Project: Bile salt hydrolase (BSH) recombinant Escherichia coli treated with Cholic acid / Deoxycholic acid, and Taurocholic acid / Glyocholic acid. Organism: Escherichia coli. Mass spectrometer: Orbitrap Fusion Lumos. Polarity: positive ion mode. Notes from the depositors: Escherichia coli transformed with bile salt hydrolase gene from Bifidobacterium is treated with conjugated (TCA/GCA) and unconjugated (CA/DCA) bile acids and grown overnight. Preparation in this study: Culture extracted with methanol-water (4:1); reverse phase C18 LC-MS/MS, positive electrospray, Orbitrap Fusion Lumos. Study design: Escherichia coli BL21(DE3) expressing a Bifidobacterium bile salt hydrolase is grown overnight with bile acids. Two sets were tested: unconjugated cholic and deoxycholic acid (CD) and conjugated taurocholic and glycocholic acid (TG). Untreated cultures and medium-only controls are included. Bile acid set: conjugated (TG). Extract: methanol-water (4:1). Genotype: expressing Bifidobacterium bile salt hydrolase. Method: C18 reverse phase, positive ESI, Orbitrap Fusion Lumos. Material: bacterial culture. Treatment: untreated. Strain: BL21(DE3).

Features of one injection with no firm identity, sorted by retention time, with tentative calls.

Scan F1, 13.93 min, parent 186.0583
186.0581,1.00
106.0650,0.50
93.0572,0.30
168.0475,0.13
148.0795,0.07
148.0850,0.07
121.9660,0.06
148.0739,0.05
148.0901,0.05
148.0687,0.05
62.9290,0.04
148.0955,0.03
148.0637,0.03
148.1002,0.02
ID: Tentative composition C8H12NO2S+. The call may need more than this one scan.
Assigned peaks: 93.0572 C6H7N+•; 106.0650 C7H8N+; 168.0475 C8H10NOS+; 186.0581 precursor

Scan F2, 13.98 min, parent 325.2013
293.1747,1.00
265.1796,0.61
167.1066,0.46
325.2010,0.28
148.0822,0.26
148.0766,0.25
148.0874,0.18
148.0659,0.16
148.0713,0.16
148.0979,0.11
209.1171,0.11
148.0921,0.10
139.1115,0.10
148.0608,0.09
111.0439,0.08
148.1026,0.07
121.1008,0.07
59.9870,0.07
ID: Ion C18H29O5+, likely [M+H]+ of C18H28O5; structure open.
Assigned peaks: 111.0439 C6H7O2+; 121.1008 C9H13+; 139.1115 C9H15O+; 167.1066 C10H15O2+; 209.1171 C12H17O3+; 265.1796 C16H25O3+; 293.1747 C17H25O4+; 325.2010 precursor

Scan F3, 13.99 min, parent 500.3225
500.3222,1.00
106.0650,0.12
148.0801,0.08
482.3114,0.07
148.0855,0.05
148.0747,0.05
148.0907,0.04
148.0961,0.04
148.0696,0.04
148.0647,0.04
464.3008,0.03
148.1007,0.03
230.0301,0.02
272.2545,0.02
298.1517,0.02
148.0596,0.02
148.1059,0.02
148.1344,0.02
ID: Precursor loses H2O to 482.3114, 2 H2O to 464.3008. Small ions: 106.0650 C7H8N+. No formula scored well. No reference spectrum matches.

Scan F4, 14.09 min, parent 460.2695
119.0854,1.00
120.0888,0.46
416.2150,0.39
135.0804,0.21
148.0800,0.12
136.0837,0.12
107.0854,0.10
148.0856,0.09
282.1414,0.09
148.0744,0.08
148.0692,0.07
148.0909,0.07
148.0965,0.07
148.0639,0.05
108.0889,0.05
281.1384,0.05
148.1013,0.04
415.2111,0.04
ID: Small ions: 135.0804 C9H11O+, 119.0854 C9H11+, 107.0854 C8H11+. No formula scored well. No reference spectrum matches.

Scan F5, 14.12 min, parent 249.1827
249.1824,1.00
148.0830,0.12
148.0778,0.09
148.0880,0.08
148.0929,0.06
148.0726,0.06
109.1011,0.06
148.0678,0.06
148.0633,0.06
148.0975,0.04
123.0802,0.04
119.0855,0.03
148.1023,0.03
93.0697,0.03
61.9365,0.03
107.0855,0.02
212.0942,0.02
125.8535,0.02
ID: Ion formula C14H26NaO2+; adduct and structure open. This ion alone may not settle the call.

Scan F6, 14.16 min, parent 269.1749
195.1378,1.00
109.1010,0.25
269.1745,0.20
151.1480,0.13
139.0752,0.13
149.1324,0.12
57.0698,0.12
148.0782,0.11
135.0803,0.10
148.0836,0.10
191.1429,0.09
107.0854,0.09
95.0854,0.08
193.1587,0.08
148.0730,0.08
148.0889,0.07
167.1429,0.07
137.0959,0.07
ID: Ion C15H25O4+, likely [M+H]+ of C15H24O4; structure open.
Assigned peaks: 57.0698 C4H9+; 95.0854 C7H11+; 107.0854 C8H11+; 109.1010 C8H13+; 135.0803 C9H11O+; 137.0959 C9H13O+; 139.0752 C8H11O2+; 149.1324 C11H17+; 151.1480 C11H19+; 167.1429 C11H19O+; 191.1429 C13H19O+; 193.1587 C13H21O+; 195.1378 C12H19O2+; 269.1745 precursor

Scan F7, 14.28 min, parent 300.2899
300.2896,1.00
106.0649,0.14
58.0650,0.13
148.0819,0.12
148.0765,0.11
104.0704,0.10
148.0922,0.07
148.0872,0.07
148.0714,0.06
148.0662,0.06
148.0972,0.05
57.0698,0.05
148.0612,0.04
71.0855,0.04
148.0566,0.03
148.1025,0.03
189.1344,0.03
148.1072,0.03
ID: Ion formula C18H38NO2+; adduct and structure open. This scan alone may not settle the call.

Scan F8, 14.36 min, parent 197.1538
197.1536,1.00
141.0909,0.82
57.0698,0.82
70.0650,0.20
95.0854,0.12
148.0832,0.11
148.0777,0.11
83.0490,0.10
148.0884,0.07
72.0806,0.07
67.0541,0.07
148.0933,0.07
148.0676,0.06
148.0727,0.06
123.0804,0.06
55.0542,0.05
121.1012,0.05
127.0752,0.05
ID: Precursor loses C4H8 to 141.0909. Small ions: 141.0909 C8H13O2+, 127.0752 C7H11O2+, 123.0804 C8H11O+, 121.1012 C9H13+, 95.0854 C7H11+, 83.0490 C5H7O+, 67.0541 C5H7+, 57.0698 C4H9+, 55.0542 C4H7+. No formula scored well. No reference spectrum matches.

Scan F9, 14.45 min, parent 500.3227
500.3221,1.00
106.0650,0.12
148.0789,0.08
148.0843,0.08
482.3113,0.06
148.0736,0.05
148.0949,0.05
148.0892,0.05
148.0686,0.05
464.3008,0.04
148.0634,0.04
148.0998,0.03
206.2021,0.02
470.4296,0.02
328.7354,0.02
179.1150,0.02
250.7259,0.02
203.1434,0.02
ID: Precursor loses H2O to 482.3113, 2 H2O to 464.3008. Small ions: 106.0650 C7H8N+. No formula scored well. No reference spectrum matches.

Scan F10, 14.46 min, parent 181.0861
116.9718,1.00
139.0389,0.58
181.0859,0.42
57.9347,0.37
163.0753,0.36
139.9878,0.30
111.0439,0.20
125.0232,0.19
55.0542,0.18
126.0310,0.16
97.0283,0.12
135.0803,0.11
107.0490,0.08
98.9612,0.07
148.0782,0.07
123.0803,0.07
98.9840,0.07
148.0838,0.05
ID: Ion C10H13O3+, likely [M+H]+ of C10H12O3; structure open.
Assigned peaks: 55.0542 C4H7+; 97.0283 C5H5O2+; 107.0490 C7H7O+; 111.0439 C6H7O2+; 123.0803 C8H11O+; 125.0232 C6H5O3+; 126.0310 C6H6O3+•; 135.0803 C9H11O+; 139.0389 C7H7O3+; 163.0753 C10H11O2+; 181.0859 precursor

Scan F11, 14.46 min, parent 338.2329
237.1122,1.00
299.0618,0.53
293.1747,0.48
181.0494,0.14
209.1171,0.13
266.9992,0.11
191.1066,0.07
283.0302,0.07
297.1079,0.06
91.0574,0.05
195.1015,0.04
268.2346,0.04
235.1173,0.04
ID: Tentative composition C19H32NO4+.
Assigned peaks: 181.0494 C9H9O4+; 191.1066 C12H15O2+; 195.1015 C11H15O3+; 209.1171 C12H17O3+; 237.1122 C13H17O4+; 293.1747 C17H25O4+

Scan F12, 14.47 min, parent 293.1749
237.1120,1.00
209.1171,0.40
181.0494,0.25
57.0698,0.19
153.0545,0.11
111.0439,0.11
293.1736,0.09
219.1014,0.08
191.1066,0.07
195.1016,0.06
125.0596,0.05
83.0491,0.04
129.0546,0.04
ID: Ion C17H25O4+, likely [M+H]+ of C17H24O4; structure open.
Assigned peaks: 57.0698 C4H9+; 83.0491 C5H7O+; 111.0439 C6H7O2+; 125.0596 C7H9O2+; 129.0546 C6H9O3+; 153.0545 C8H9O3+; 181.0494 C9H9O4+; 191.1066 C12H15O2+; 195.1016 C11H15O3+; 209.1171 C12H17O3+; 219.1014 C13H15O3+; 237.1120 C13H17O4+; 293.1736 precursor

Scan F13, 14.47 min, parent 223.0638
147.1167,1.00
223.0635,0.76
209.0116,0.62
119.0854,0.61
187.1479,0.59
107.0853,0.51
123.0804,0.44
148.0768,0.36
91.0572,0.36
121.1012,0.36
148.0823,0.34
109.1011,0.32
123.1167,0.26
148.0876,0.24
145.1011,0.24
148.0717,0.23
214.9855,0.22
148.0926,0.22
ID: Small ions: 119.0854 C9H11+, 107.0853 C8H11+. No formula scored well. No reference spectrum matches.

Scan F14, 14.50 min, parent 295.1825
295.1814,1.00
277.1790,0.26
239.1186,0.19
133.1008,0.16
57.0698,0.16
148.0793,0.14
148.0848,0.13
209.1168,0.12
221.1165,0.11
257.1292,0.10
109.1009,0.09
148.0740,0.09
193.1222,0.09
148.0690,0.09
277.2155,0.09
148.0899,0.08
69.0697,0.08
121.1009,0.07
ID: Precursor loses C4H8 to 239.1186. Small ions: 133.1008 C10H13+, 121.1009 C9H13+, 109.1009 C8H13+, 69.0697 C5H9+, 57.0698 C4H9+. No formula scored well. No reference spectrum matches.

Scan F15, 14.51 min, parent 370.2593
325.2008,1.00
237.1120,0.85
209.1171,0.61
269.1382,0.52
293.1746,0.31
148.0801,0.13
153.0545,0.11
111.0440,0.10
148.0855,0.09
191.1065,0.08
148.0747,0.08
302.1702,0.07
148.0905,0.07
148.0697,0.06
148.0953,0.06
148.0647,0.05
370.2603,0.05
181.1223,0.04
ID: Tentative composition C20H36NO5+.
Assigned peaks: 111.0440 C6H7O2+; 153.0545 C8H9O3+; 181.1223 C11H17O2+; 191.1065 C12H15O2+; 209.1171 C12H17O3+; 269.1382 C14H21O5+; 293.1746 C17H25O4+; 325.2008 C18H29O5+; 370.2603 precursor

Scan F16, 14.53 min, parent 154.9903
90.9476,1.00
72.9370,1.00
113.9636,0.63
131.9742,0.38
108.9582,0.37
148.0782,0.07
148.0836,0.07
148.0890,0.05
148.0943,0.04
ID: Likely inorganic or metal-containing ion.

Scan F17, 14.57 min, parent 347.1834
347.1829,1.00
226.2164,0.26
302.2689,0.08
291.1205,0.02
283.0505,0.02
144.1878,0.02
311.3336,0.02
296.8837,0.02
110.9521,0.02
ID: Tentative composition C18H28NaO5+. This ion alone may not settle the call.

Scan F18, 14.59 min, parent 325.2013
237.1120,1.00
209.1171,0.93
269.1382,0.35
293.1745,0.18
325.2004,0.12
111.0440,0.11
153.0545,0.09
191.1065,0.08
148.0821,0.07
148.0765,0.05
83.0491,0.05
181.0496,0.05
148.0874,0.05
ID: Ion C18H29O5+, likely [M+H]+ of C18H28O5; structure open.
Assigned peaks: 83.0491 C5H7O+; 111.0440 C6H7O2+; 153.0545 C8H9O3+; 181.0496 C9H9O4+; 191.1065 C12H15O2+; 209.1171 C12H17O3+; 237.1120 C13H17O4+; 269.1382 C14H21O5+; 293.1745 C17H25O4+; 325.2004 precursor

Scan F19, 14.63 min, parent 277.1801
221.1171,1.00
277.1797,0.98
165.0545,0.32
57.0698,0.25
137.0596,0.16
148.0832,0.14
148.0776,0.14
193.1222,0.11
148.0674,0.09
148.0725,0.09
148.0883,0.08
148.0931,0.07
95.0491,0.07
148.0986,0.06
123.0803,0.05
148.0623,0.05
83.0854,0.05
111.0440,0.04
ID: Ion C17H25O3+, likely [M+H]+ of C17H24O3; structure open.
Assigned peaks: 57.0698 C4H9+; 83.0854 C6H11+; 95.0491 C6H7O+; 111.0440 C6H7O2+; 123.0803 C8H11O+; 137.0596 C8H9O2+; 165.0545 C9H9O3+; 193.1222 C12H17O2+; 221.1171 C13H17O3+; 277.1797 precursor

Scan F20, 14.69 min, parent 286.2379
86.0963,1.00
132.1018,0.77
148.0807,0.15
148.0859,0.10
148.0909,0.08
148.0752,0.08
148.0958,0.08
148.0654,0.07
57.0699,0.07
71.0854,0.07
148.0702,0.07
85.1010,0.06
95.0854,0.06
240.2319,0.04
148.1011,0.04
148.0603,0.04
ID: Tentatively 2-(decanoylamino)hexanoic acid, CCCCCCCCCC(=O)NC(CCCC)C(=O)O or a related isomer (C16H31NO3, [M+H]+). Class: Carboxylic acids and derivatives.
Assigned peaks: 57.0699 C4H9+; 71.0854 C5H11+; 85.1010 C6H13+; 86.0963 C5H12N+; 95.0854 C7H11+; 132.1018 C6H14NO2+; 240.2319 C15H30NO+
Chance of each structure for C16H31NO3 [M+H]+: Leu-C10:0, CCCCCCCCCC(=O)NC(CC(C)C)C(=O)O, p=0.30; 2-(decanoylamino)hexanoic acid, CCCCCCCCCC(=O)NC(CCCC)C(=O)O, p=0.04; 2-(decanoylamino)-3-methylpentanoic acid, CCCCCCCCCC(=O)NC(C(=O)O)C(C)CC (in silico), p=0.03; something else, p=0.63

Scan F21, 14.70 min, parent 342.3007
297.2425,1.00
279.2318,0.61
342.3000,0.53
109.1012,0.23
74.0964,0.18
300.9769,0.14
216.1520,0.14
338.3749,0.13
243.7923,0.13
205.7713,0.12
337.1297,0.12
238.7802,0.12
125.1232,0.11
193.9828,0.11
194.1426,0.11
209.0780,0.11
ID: Tentative composition C20H40NO3+.
Assigned peaks: 74.0964 C4H12N+; 109.1012 C8H13+; 279.2318 C18H31O2+; 297.2425 C18H33O3+; 342.3000 precursor

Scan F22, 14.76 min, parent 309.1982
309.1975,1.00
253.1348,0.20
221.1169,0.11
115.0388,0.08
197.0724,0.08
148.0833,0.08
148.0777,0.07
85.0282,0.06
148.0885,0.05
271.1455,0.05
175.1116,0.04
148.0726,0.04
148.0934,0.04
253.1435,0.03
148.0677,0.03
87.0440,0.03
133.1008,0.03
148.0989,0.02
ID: Precursor loses C4H8 to 253.1348. Small ions: 133.1008 C10H13+, 87.0440 C4H7O2+, 85.0282 C4H5O2+. No formula scored well. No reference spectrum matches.

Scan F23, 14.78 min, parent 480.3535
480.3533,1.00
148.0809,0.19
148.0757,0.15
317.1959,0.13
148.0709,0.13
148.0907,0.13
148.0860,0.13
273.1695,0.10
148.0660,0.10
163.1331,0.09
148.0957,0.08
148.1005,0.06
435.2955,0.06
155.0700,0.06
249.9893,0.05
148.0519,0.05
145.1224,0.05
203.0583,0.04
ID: Precursor loses C2H7N to 435.2955. Small ions: 163.1331 C8H19O3+, 155.0700 C8H11O3+, 145.1224 C8H17O2+. No formula scored well. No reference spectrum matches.

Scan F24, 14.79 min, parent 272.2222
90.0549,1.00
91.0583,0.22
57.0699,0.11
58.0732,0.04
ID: Ion C15H30NO3+, likely [M+H]+ of C15H29NO3; structure open. Class: Carboxylic acids and derivatives.
Assigned peaks: 57.0699 C4H9+; 90.0549 C3H8NO2+
Chance of each structure for C15H29NO3 [M+H]+: 2-(dodecanoylamino)propanoic acid, CCCCCCCCCCCC(=O)NC(C)C(=O)O, p=0.20; N-Dodecanoyl-N-methylglycine, CCCCCCCCCCCC(=O)N(C)CC(=O)O, p=0.14; something else, p=0.66

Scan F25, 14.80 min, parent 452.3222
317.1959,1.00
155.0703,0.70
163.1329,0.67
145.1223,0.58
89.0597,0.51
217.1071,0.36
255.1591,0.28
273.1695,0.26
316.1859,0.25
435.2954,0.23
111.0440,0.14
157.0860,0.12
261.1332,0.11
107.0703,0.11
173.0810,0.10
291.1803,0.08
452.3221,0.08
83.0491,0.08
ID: Ion formula C22H46NO8+; adduct and structure open.
Assigned peaks: 83.0491 C5H7O+; 89.0597 C4H9O2+; 107.0703 C4H11O3+; 111.0440 C6H7O2+; 145.1223 C8H17O2+; 155.0703 C8H11O3+; 157.0860 C8H13O3+; 163.1329 C8H19O3+; 173.0810 C8H13O4+; 217.1071 C10H17O5+; 291.1803 C14H27O6+; 435.2954 C22H43O8+; 452.3221 precursor
